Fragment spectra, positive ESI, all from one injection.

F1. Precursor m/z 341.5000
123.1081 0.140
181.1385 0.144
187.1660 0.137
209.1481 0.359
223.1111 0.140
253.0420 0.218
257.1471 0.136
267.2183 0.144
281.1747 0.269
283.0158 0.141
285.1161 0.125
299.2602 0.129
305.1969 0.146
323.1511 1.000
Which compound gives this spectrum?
Not annotated. tR 11.0 min.

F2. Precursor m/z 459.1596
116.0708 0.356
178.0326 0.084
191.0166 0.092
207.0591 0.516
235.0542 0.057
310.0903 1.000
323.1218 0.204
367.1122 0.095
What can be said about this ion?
C23H27N2O6S+; most likely C23H26N2O6S as [M+H]+. No structure assigned. tR 3.5 min.
Peak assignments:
- 116.0708: C5H10NO2+
- 178.0326: C9H8NOS+
- 191.0166: C10H7O2S+
- 207.0591: C10H11N2OS+
- 310.0903: C18H16NO2S+ loss of C5H11NO4
- 323.1218: C19H19N2OS+ loss of C4H8O5
- 367.1122: C20H19N2O3S+ loss of C3H8O3
Structure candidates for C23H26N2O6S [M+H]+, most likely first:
- 0.22 COC(=O)N(C)CCN1C(=O)C(OC(C)=O)C(c2ccc(OC)cc2)Sc2ccccc21 (in silico)
- 0.78 not listed

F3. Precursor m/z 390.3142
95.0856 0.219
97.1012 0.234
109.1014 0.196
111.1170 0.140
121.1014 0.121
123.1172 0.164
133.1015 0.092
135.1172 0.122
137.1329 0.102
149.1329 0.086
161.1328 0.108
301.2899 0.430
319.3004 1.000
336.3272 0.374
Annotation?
Fragments with one fitting formula: 161.1328 C12H17+, 149.1329 C11H17+, 137.1329 C10H17+, 135.1172 C10H15+, 133.1015 C10H13+, 123.1172 C9H15+, 121.1014 C9H13+, 111.1170 C8H15+, 109.1014 C8H13+, 97.1012 C7H13+, 95.0856 C7H11+. tR 8.4 min.

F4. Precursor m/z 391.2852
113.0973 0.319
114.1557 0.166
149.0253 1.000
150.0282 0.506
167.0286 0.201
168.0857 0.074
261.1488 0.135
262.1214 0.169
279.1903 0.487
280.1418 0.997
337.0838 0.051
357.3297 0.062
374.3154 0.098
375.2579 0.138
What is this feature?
C24H39O4+; most likely C24H38O4 as [M+H]+. No structure assigned. Some main peaks are unassigned, so the spectrum may be mixed. tR 19.2 min.

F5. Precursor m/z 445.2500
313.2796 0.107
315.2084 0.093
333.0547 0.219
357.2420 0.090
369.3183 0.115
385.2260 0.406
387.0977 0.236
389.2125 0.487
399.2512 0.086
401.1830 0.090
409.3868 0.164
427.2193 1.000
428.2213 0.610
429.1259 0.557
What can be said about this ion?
Best ion formula, uncertain: C28H33N2O3+. tR 4.8 min.

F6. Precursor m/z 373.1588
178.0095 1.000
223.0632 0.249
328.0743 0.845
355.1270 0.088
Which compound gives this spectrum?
C20H24N2O3S, seen as [M+H]+; assigned to Desacetyldiltiazem, COc1ccc(C2Sc3ccccc3N(CCN(C)C)C(=O)C2O)cc1. Class: Benzothiazepines. This scan alone may not settle the call. tR 3.5 min.
Peak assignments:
- 178.0095: C9H6O2S+•
- 223.0632: C14H9NO2+•
Structure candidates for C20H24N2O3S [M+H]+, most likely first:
- 0.92 Desacetyldiltiazem, COc1ccc(C2Sc3ccccc3N(CCN(C)C)C(=O)C2O)cc1
- 0.08 not listed

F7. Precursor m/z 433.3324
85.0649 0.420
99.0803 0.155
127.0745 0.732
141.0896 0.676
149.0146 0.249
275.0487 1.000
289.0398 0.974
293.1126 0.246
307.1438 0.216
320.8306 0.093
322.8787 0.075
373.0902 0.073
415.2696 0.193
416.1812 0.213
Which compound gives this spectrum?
Best ion formula, uncertain: C27H45O4+. Some main peaks are unassigned, so the spectrum may be mixed. tR 17.2 min.

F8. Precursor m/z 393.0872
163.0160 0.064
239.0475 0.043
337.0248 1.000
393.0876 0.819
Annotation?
Losses from the precursor: C4H8 to 337.0248. Candidate ion formulas, none certain: C15H23O8P2+, score 0.48; C20H19NaO5P+, score 0.14. tR 4.9 min.

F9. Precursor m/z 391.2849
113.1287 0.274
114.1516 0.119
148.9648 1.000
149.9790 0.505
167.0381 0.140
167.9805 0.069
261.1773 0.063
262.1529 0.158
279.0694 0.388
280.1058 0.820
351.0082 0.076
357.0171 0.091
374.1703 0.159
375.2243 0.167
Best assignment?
Best ion formula, uncertain: C24H39O4+. Some main peaks are unassigned, so the spectrum may be mixed. tR 16.8 min.

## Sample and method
Source: Homo sapiens
Mass spectrometer: LTQ Velos ETD
Preparation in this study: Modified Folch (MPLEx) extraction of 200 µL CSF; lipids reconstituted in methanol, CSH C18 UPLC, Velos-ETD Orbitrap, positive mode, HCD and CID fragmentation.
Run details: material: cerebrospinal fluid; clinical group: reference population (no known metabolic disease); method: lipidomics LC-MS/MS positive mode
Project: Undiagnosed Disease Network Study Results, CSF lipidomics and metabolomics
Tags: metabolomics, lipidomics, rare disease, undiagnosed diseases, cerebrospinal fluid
